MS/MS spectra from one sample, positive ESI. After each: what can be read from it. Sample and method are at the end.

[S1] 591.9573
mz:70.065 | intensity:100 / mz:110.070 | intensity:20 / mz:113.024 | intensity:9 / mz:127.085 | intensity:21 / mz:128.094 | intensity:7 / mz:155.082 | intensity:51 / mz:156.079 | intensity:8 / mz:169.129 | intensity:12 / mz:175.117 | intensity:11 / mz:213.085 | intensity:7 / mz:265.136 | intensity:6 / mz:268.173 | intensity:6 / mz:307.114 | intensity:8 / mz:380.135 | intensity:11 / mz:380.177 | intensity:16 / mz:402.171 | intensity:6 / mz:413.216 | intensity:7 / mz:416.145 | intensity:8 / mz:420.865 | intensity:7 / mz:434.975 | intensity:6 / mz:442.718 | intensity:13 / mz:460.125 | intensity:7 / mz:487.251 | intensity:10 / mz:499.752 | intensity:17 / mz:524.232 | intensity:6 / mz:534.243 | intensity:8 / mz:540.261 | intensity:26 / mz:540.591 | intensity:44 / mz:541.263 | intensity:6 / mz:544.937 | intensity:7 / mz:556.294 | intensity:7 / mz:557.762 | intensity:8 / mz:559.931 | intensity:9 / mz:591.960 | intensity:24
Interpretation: Small ions: 113.024 C5H5O3+, 70.065 C4H8N+. Possible markers: 70.065 (proline immonium). No formula scored well. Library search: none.

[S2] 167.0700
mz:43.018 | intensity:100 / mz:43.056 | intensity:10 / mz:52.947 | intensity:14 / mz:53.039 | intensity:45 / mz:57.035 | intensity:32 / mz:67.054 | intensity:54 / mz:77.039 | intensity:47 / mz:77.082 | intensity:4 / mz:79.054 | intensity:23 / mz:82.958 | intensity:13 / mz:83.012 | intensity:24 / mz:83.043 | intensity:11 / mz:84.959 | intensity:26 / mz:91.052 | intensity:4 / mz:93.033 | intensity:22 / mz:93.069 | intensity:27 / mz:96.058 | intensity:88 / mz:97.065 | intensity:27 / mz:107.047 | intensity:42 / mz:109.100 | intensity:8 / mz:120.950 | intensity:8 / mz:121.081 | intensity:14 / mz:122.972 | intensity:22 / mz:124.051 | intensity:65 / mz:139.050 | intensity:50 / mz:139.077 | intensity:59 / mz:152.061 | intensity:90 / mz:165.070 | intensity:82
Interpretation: Neutral losses: C2H2O3 to 93.069. Small ions: 97.065 C6H9O+, 79.054 C6H7+, 77.039 C6H5+, 53.039 C4H5+, 43.018 C2H3O+. No formula scored well. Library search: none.

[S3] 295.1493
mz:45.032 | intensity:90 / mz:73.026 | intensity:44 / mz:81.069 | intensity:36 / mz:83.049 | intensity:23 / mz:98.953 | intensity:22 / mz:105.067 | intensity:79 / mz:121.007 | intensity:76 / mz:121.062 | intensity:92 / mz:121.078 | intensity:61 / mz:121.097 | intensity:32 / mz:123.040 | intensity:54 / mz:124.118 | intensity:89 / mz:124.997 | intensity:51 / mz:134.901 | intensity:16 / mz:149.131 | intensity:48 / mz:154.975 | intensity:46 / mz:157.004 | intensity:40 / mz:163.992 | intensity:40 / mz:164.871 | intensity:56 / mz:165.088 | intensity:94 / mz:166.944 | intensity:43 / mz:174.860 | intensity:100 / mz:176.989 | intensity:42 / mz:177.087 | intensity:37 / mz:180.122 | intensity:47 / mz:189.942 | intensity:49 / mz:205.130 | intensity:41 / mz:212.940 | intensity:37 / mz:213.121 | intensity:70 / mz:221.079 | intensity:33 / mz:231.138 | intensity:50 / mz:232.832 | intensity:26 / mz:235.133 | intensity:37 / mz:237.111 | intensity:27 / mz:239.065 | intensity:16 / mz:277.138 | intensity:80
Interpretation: Neutral losses: H2O to 277.138. Small ions: 81.069 C6H9+, 45.032 C2H5O+. No formula scored well. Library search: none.

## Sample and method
Sample origin: Homo sapiens
Acquired on: 6545 Q-TOF LC/MS
Study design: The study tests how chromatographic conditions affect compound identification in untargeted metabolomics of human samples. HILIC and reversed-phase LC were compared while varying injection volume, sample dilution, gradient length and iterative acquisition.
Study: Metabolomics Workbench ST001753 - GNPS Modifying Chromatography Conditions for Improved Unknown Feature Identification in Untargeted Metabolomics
